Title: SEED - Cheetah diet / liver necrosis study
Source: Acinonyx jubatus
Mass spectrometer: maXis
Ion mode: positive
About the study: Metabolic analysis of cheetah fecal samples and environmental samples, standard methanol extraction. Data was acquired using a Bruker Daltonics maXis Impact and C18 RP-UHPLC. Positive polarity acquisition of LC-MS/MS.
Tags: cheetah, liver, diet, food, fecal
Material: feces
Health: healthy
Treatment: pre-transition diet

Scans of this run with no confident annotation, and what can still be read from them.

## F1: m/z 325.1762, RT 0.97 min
strong (>30%): 84.081 [C5H10N+] 137.059 [C8H9O2+ (loss of C8H16N2O3)]
medium (5-30%): 70.067 86.096 [C5H12N+] 122.022 129.100 130.086 [C6H12NO2+ (loss of C10H13NO3)] 138.067 181.134 325.177 [precursor]
weak (<5%): 131.093 136.046 140.034 [C6H6NO3+ (loss of C10H19NO2)] 178.086 [C10H12NO2+ (loss of C6H13NO3)]
Identity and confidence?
Ion C16H25N2O5+, likely [M+H]+ of C16H24N2O5; structure open. Class: Carboxylic acids and derivatives.

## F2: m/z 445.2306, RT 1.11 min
strong (>30%): 215.139 [C10H19N2O3+]
medium (5-30%): 70.065 [C4H8N+] 88.041 105.065 [C3H9N2O2+] 136.074 173.055 [C6H9N2O4+] 185.092 [C8H13N2O3+] 201.120 214.090 216.143 229.156 [C14H19N3+•] 230.074 231.096 [C9H15N2O5+] 330.167
Identity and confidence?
Ion C19H33N4O8+, likely [M+H]+ of C19H32N4O8; structure open.

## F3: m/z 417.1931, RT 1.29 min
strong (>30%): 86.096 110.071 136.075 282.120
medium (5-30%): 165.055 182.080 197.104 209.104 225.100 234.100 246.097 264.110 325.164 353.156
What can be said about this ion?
Small ions: 86.096 C5H12N+. Commonly read as 86.096 (leucine or isoleucine immonium), though other structures fit.

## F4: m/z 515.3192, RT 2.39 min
strong (>30%): 171.150 199.143 [C10H19N2O2+] 228.135 327.202 [C15H27N4O4+ (loss of C8H16N2O3)]
medium (5-30%): 72.081 [C4H10N+] 129.102 [C6H13N2O+] 157.097 [C7H13N2O2+] 172.152 189.123 [C8H17N2O3+] 200.141 270.180 [C13H24N3O3+] 299.207 [C14H27N4O3+] 300.156 328.205
What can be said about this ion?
Ion C23H43N6O7+, likely [M+H]+ of C23H42N6O7; structure open.
Possible structures for C23H42N6O7 [M+H]+ (probability): CC(NC(=O)C(NC(=O)CNC(=O)C(C)NC(=O)C(NC(=O)C(N)C(C)C)C(C)C)C(C)C)C(=O)O (in silico) 0.17; none of these 0.83

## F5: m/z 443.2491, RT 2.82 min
strong (>30%): 229.154 [C11H21N2O3+]
medium (5-30%): 70.066 [C4H8N+] 72.081 [C4H10N+] 86.097 110.070 116.068 120.080 [C8H10N+] 169.095 169.135 185.090 187.106 [C8H15N2O3+] 215.102 [C9H15N2O4+] 215.137 230.158
What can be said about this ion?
Ion C20H35N4O7+, likely [M+H]+ of C20H34N4O7; structure open.
Possible structures for C20H34N4O7 [M+H]+ (probability): CCC(C)C(NC(=O)C1CCCN1C(=O)C(CC(=O)O)NC(=O)C(N)C(C)C)C(=O)O (in silico) 0.07; CC(C)CC(NC(=O)C1CCCN1C(=O)C(CC(=O)O)NC(=O)C(N)C(C)C)C(=O)O (in silico) 0.06; none of these 0.87

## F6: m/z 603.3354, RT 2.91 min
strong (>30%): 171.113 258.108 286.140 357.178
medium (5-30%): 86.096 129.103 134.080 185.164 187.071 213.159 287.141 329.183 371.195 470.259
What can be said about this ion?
Small ions: 134.080 C5H12NO3+, 129.103 C6H13N2O+, 86.096 C5H12N+. Commonly read as 86.096 (leucine or isoleucine immonium), though other structures fit.

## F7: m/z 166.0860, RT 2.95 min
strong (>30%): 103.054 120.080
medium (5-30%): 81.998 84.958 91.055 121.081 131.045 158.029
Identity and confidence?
Formula candidates: C9H12NO2+ 0.78. If right, neutral C9H11NO2, [M+H]+. If C9H12NO2+: fragments: 120.080 C8H10N+, 103.054 C8H7+. Mass differences fit CH2O2 to 120.080.

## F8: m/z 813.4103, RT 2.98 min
strong (>30%): 227.113 [C9H15N4O3+] 813.411 [precursor]
medium (5-30%): 110.071 [C5H8N3+] 228.115 251.151 [C14H21NO3+•] 272.160 316.150 340.199 456.209 474.220 542.259 587.302 696.359 724.361 [C31H50N9O11+ (loss of C3H7NO2)]
Identity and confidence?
Ion C34H57N10O13+, likely [M+H]+ of C34H56N10O13; structure open.

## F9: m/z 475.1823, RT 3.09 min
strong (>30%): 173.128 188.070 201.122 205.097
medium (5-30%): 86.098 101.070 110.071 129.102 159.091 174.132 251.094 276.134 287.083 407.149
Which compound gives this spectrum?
Small ions: 159.091 C10H11N2+, 129.102 C6H13N2O+, 110.071 C5H8N3+, 101.070 C4H9N2O+.

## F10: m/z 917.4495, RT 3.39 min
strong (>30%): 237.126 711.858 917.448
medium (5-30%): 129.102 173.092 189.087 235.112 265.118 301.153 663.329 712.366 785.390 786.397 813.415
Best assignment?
Small ions: 129.102 C6H13N2O+.

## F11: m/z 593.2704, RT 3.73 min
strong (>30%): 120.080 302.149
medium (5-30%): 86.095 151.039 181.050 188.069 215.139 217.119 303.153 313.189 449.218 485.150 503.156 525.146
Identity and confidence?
Small ions: 120.080 C8H10N+. Commonly read as 120.080 (phenylalanine immonium), though other structures fit.

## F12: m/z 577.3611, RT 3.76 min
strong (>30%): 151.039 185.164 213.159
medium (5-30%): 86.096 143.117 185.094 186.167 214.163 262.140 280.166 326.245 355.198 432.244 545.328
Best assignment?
Formula candidates: C28H54N2O8P+ 0.19. Small ions: 86.096 C5H12N+. Commonly read as 86.096 (leucine or isoleucine immonium), though other structures fit.

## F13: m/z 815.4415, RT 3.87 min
strong (>30%): 172.071 [C6H10N3O3+] 245.092 [C13H13N2O3+] 262.118 [C13H16N3O3+] 285.156 325.148 342.178 424.218 441.248 455.262 509.310 526.335 537.306 554.328 815.442 [precursor]
What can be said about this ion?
Ion C38H59N10O10+, likely [M+H]+ of C38H58N10O10; structure open. Class: Polypeptides.

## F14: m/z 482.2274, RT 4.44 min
strong (>30%): 358.153 [C19H22N2O5+•] 359.159 [C19H23N2O5+ (loss of C7H9NO)]
medium (5-30%): 124.075 [C7H10NO+] 180.102 [C10H14NO2+] 226.111 271.143 [C16H19N2O2+] 299.138 [C17H19N2O3+ (loss of C9H13NO3)] 330.155 331.167 360.166 361.176 [C19H25N2O5+ (loss of C7H7NO)]
weak (<5%): 152.065 211.121 [C14H15N2+] 313.152
What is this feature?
Ion C26H32N3O6+, likely [M+H]+ of C26H31N3O6; structure open. Class: Tetrapyrroles and derivatives.

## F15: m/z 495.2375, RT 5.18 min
strong (>30%): 397.272 [C24H38NaO3+ (loss of H2O4S)] 398.273
medium (5-30%): 399.279 447.237 465.253
weak (<5%): 359.284
What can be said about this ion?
Tentatively CC(CCC(=O)O)C1CCC2C3CCC4CC(OS(=O)(=O)O)CCC4(C)C3CC(O)C12C or a related isomer (C24H40O7S, [M+Na]+).

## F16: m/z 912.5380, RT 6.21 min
strong (>30%): 127.038 [C6H7O3+] 169.051 229.070 [C10H13O6+] 289.092 [C12H17O8+]
medium (5-30%): 109.029 [C6H5O2+] 290.090 421.343 457.368 [C30H49O3+]
What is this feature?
Ion C47H78NO16+, likely [M+NH4]+ of C47H74O16; structure open.
